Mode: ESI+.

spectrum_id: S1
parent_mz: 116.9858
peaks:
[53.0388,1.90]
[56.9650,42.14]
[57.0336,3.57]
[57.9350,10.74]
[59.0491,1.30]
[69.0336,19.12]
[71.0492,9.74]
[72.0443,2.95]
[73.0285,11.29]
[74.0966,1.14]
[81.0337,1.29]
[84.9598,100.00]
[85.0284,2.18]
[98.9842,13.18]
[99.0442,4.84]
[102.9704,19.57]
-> Likely inorganic or metal-containing ion. Estimated probability 0.80. RT 0.3 min. CE 60.

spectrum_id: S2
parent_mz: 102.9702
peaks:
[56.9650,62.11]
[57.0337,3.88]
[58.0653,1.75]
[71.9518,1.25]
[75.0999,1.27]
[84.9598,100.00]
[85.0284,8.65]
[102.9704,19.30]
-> Neutral losses: H2O to 84.9598, CH2O2 to 56.9650. No confident formula. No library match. RT 0.3 min. CE 60.

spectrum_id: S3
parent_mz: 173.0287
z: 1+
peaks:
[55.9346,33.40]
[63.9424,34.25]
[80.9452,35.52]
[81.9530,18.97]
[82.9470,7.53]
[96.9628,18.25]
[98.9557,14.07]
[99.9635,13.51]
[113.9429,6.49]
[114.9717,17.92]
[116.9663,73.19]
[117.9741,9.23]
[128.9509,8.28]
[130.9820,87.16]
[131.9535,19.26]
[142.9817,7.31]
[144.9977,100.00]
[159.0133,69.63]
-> Likely inorganic or metal-containing ion. Estimated probability 0.80. The spectrum may be mixed. RT 0.3 min. CE 60.

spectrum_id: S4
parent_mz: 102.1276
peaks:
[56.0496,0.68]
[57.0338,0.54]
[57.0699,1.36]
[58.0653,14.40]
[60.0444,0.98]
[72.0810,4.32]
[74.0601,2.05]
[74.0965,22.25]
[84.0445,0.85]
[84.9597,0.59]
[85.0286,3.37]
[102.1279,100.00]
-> [M+H]+ of C6H15N; best candidate, uncertain: Triethylamine, CCN(CC)CC. Estimated probability 0.62. RT 0.4 min. CE 60.
Peak formulas, by exact mass: 57.0699 C4H9+ loss of C2H7N; 58.0653 C3H8N+ loss of C3H8; 72.0810 C4H10N+ loss of C2H6; 74.0965 C4H12N+ loss of C2H4; 102.1279 C6H16N+ precursor
Chance of each structure for C6H15N [M+H]+: 0.62 Triethylamine, CCN(CC)CC; 0.38 something else

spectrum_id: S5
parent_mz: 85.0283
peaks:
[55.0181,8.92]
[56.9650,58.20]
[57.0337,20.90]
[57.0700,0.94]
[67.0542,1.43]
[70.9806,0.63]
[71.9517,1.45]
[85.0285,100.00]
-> C4H5O2+; most likely C4H4O2 as [M+H]+. No structure assigned. RT 0.4 min. CE 60.

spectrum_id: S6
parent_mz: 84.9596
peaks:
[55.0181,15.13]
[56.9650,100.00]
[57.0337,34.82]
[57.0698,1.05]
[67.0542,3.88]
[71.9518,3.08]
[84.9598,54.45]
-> Likely inorganic or metal-containing ion. Estimated probability 0.80. The spectrum may be mixed. RT 0.4 min. CE 60.

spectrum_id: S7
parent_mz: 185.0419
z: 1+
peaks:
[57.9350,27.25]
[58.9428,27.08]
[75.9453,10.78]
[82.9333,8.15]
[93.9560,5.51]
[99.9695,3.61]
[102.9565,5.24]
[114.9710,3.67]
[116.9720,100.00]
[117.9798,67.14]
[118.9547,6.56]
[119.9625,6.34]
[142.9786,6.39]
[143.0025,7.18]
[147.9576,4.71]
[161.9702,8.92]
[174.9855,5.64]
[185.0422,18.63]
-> Ion formula probably C6H10NaO5+. Another ion of the same compound would help confirm this. Much of the strong signal is not assigned to this ion. RT 0.4 min. CE 60.

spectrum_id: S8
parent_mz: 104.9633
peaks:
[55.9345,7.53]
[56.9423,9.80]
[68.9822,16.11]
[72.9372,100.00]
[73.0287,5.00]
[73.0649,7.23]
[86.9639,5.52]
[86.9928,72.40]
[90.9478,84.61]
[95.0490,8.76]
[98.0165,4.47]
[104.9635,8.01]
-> Likely inorganic or metal-containing ion. Estimated probability 0.80. RT 0.4 min. CE 60.

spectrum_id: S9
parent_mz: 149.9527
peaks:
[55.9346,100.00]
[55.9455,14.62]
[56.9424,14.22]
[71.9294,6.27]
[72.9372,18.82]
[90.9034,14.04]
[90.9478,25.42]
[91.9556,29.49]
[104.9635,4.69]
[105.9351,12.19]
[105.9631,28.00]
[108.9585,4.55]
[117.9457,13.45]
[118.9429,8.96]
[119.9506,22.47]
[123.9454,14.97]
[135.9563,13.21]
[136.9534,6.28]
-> Likely inorganic or metal-containing ion. Estimated probability 0.80. The spectrum may be mixed. RT 0.4 min. CE 60.

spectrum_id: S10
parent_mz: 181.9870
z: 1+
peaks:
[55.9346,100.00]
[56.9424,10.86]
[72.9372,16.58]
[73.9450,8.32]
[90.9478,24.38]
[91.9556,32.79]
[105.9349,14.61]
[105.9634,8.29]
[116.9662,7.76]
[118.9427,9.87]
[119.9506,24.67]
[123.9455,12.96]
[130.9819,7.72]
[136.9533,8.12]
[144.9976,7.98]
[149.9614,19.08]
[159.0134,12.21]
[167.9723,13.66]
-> Likely inorganic or metal-containing ion. Estimated probability 0.80. RT 0.4 min. CE 60.

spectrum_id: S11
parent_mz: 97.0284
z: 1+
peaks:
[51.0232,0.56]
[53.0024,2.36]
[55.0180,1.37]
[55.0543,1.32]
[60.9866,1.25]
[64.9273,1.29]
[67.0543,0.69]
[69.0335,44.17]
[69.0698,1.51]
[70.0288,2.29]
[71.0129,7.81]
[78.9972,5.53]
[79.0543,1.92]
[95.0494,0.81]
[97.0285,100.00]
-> C5H5O2+; most likely C5H4O2 as [M+H]+. No structure assigned. Estimated probability 0.87. RT 0.4 min. CE 60.
Peak formulas, by exact mass: 53.0024 C3HO+ loss of C2H4O; 69.0335 C4H5O+ loss of CO; 71.0129 C3H3O2+ loss of C2H2; 97.0285 C5H5O2+ precursor
Chance of each structure for C5H4O2 [M+H]+: 0.23 4-Pyrone, O=c1ccocc1; 0.05 2,5-dioxabicyclo[4.1.0]hepta-1(6),3-diene, C1=COC2=C(C2)O1; 0.72 something else

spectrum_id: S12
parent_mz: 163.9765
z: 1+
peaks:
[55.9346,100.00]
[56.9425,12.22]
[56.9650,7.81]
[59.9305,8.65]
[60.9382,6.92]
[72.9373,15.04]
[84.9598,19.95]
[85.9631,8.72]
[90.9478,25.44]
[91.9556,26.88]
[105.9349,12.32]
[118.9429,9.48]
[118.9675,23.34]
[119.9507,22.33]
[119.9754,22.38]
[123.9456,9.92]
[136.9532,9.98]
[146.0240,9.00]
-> Likely inorganic or metal-containing ion. Estimated probability 0.80. RT 0.4 min. CE 60.

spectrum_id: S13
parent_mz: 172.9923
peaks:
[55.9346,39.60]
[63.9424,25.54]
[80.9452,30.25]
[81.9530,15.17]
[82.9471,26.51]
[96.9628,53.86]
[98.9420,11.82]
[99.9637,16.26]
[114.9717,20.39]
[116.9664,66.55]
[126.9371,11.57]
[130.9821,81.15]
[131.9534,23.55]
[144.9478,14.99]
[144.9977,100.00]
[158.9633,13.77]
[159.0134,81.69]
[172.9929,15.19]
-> Likely inorganic or metal-containing ion. Estimated probability 0.80. The spectrum may be mixed. RT 0.4 min. CE 60.

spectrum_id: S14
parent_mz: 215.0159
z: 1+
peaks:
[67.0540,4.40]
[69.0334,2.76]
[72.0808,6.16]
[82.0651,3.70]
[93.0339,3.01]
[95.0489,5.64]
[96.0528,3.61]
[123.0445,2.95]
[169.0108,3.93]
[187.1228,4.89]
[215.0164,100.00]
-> Ion formula C6H8NaO7+; adduct and structure open. Another ion of the same compound would help confirm this. RT 0.6 min. CE 60.

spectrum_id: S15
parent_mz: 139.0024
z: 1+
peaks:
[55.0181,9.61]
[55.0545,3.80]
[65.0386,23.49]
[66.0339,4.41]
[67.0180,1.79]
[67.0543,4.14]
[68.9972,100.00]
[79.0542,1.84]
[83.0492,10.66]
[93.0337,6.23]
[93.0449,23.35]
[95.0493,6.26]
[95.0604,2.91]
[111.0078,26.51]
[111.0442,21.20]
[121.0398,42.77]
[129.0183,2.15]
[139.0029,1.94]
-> Ion formula probably C6H3O4+. Estimated probability 0.87. The spectrum may be mixed. RT 0.6 min. CE 60.
Peak formulas, by exact mass: 55.0181 C3H3O+ loss of C3O3; 68.9972 C3HO2+ loss of C3H2O2; 111.0078 C5H3O3+ loss of CO; 139.0029 C6H3O4+ precursor

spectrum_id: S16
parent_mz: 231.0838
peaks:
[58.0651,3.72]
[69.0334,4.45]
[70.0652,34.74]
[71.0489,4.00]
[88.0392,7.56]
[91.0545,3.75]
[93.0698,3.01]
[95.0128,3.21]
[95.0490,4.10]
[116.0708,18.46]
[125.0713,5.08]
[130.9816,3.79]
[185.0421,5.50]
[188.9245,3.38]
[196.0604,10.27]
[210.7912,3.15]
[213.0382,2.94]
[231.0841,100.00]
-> Neutral losses: C2H6O to 185.0421. Low-mass fragments fit 125.0713 C6H9N2O+, 95.0490 C6H7O+, 93.0698 C7H9+, 91.0545 C7H7+, 88.0392 C3H6NO2+, 71.0489 C4H7O+, 70.0652 C4H8N+, 69.0334 C4H5O+, 58.0651 C3H8N+. Candidate ion formulas, none certain: C6H11N6O4+, score 0.16. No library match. RT 0.6 min. CE 60.

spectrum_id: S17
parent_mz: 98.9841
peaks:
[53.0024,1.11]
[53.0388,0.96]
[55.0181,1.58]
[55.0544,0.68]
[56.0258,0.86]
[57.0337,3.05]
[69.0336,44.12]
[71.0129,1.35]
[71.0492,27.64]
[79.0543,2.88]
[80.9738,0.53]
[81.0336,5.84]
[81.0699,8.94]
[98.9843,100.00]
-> No confident formula. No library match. The spectrum may be mixed. RT 0.7 min. CE 60.

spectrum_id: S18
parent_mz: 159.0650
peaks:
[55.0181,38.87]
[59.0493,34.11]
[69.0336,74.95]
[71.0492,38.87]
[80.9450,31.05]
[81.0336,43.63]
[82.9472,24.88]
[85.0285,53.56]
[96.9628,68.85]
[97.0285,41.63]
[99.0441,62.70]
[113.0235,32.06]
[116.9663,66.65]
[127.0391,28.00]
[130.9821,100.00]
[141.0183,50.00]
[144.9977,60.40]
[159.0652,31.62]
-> Ion formula probably C7H11O4+. Estimated probability 0.58. RT 0.7 min. CE 60.
Peak formulas, by exact mass: 55.0181 C3H3O+; 59.0493 C3H7O+; 69.0336 C4H5O+ loss of C3H6O3; 71.0492 C4H7O+ loss of C3H4O3; 81.0336 C5H5O+ loss of C2H6O3; 85.0285 C4H5O2+ loss of C3H6O2; 97.0285 C5H5O2+ loss of C2H6O2; 99.0441 C5H7O2+ loss of C2H4O2; 113.0235 C5H5O3+ loss of C2H6O; 127.0391 C6H7O3+ loss of CH4O; 159.0652 C7H11O4+ precursor

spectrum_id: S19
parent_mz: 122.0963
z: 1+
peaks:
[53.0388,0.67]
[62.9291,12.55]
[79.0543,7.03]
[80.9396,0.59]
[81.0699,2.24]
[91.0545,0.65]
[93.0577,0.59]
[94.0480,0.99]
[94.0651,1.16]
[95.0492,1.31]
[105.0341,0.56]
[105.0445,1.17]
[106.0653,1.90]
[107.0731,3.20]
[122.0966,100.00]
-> C8H12N+; most likely C8H11N as [M+H]+. No structure assigned. Class: Pyridines and derivatives. Estimated probability 0.80. RT 0.7 min. CE 60.
Peak formulas, by exact mass: 53.0388 C4H5+ loss of C4H7N; 79.0543 C6H7+ loss of C2H5N; 81.0699 C6H9+ loss of C2H3N; 91.0545 C7H7+ loss of CH5N; 94.0651 C6H8N+ loss of C2H4; 106.0653 C7H8N+ loss of CH4; 107.0731 C7H9N+•; 122.0966 C8H12N+ precursor
Chance of each structure for C8H11N [M+H]+: 0.43 2,4,6-Trimethylpyridine, Cc1cc(C)nc(C)c1; 0.04 2,3,6-trimethylpyridine, Cc1ccc(C)c(C)n1; 0.53 something else

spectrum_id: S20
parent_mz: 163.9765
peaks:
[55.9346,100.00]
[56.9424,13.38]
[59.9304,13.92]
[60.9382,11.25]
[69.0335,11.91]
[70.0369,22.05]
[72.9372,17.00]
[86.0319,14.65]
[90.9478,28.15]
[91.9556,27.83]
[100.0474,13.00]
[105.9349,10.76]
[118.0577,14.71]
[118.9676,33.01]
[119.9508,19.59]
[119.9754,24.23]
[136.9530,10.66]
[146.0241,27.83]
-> Likely inorganic or metal-containing ion. Estimated probability 0.80. RT 0.8 min. CE 60.

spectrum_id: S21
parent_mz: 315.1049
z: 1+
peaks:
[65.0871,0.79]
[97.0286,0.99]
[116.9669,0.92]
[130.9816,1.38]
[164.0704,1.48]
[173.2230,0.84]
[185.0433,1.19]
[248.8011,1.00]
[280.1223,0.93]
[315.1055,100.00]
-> Ion formula probably C12H20NaO8+. A better scan would help confirm this. RT 0.8 min. CE 60.

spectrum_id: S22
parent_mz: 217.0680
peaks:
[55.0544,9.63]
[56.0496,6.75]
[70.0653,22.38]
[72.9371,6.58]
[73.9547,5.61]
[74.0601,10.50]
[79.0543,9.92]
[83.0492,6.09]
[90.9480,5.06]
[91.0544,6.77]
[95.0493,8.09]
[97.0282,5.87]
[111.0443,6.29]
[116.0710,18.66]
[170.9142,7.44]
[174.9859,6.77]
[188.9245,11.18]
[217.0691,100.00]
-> Low-mass fragments fit 91.0544 C7H7+, 79.0543 C6H7+, 74.0601 C3H8NO+, 70.0653 C4H8N+, 56.0496 C3H6N+, 55.0544 C4H7+. No confident formula. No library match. RT 0.8 min. CE 60.

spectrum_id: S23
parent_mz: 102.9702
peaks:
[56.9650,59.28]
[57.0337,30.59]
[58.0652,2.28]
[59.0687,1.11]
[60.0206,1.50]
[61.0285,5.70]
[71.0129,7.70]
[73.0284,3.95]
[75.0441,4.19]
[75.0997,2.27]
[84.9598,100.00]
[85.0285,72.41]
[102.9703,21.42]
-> Likely inorganic or metal-containing ion. Estimated probability 0.80. The spectrum may be mixed. RT 0.8 min. CE 60.

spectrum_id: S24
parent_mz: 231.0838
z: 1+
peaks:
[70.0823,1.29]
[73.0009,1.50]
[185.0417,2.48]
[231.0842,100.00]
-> Ion formula probably C8H16NaO6+. RT 0.8 min. CE 60.

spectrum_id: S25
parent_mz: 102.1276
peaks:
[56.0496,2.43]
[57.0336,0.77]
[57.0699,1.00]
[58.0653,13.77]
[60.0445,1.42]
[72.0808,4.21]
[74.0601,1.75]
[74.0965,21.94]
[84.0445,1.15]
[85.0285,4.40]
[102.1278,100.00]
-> C6H16N+; most likely C6H15N as [M+H]+. No structure assigned. Estimated probability 0.89. RT 0.8 min. CE 60.
Peak formulas, by exact mass: 57.0699 C4H9+ loss of C2H7N; 58.0653 C3H8N+ loss of C3H8; 72.0808 C4H10N+ loss of C2H6; 74.0965 C4H12N+ loss of C2H4; 102.1278 C6H16N+ precursor
Chance of each structure for C6H15N [M+H]+: 0.56 Triethylamine, CCN(CC)CC; 0.44 something else

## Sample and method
Source: Cormus domestica
Mass spectrometer: Thermo Q Exactive Orbitrap
Preparation in this study: Freeze-dried fruit extracted with cold ethanol:water (4:1), sonicated, centrifuged. UPLC BEH C18, water/methanol with 0.1% formic acid gradient, Q Exactive Orbitrap positive mode, Compound Discoverer processing.
This injection: material: fruit; method: positive mode, data-dependent top5 MS2; time: T1 (harvest ripening stage 1); extract: ethanol:water 4:1; chromatography: Reversed phase; ACQUITY UPLC BEH C18 (100 x 2.1mm,1.7um)
Title: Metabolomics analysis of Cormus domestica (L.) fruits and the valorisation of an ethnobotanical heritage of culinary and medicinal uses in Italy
